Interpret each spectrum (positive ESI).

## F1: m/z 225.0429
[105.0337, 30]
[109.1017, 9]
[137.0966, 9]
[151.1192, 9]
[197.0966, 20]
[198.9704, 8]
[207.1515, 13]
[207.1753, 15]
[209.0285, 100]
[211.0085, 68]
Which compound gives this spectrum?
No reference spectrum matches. No formula scored well. Eluted at 19.4 min.

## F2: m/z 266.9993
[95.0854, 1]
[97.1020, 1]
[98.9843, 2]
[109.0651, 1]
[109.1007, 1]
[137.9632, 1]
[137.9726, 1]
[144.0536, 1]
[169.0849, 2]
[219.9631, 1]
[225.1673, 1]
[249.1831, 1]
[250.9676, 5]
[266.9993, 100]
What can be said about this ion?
Reads as inorganic or metal-containing ion. A better scan would help confirm this. Confidence 0.78. Eluted at 19.4 min.

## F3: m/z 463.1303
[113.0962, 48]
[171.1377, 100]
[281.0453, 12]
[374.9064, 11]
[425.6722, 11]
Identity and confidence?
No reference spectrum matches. Candidate ion formulas, none certain: C16H23N4O12+ 0.33. By mass alone: 113.0962 C7H13O+. Eluted at 19.2 min.

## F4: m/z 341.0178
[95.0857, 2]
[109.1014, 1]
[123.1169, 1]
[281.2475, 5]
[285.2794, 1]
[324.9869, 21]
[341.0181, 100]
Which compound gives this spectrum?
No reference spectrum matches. Candidate ion formulas, none certain: C10H15O9P2+ 0.23. By mass alone: 123.1169 C9H15+, 109.1014 C8H13+, 95.0857 C7H11+. Eluted at 20.0 min.

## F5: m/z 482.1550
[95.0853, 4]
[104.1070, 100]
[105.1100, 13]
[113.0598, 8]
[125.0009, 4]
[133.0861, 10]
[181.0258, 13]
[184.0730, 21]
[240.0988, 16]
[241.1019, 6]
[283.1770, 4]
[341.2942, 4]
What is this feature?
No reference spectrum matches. No formula scored well. By mass alone: 133.0861 C6H13O3+, 113.0598 C6H9O2+, 104.1070 C5H14NO+. Eluted at 19.8 min.

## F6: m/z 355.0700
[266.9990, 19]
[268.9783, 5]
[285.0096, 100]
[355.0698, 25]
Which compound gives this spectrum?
Reads as siloxane background ion. Confidence 0.95. Eluted at 19.3 min.

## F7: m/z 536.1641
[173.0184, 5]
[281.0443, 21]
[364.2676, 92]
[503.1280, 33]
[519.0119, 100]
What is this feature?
Reads as siloxane background ion. A better scan would help confirm this. Confidence 0.93. Eluted at 20.2 min.

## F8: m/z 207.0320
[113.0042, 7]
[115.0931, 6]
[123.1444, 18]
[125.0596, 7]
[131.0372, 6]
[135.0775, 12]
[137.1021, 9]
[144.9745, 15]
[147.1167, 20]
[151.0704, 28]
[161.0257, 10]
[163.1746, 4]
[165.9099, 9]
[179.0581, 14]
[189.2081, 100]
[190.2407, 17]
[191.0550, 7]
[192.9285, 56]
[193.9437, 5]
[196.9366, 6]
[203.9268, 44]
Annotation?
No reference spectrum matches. No formula scored well. By mass alone: 125.0596 C7H9O2+. Eluted at 19.9 min.

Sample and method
Source: Mus musculus
Acquired on: LTQ Orbitrap Velos Pro
Study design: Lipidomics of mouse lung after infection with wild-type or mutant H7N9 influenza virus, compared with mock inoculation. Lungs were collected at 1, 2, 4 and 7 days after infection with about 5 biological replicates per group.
Run details: method: lipidomics LC-MS/MS positive mode, LTQ Orbitrap Velos Pro; time: 4 days; material: lung
Study: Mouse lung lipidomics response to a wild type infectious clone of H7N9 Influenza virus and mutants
